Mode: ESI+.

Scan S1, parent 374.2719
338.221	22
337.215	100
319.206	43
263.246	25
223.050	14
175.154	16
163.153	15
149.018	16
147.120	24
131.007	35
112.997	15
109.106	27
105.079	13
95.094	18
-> No confident match or formula. Retention time: 657 s.

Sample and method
Sample origin: Homo sapiens
Instrument: maXis
Preparation in this study: C18 reversed-phase LC-MS/MS, positive polarity, maXis instrument.
Sample metadata: method: C18 LC-MS/MS, positive mode, maXis; material: stool; clinical group: inflammatory bowel disease
Dataset: IBD Biobank Stool Samples - C18-LC-MS/MS Positive Polarity
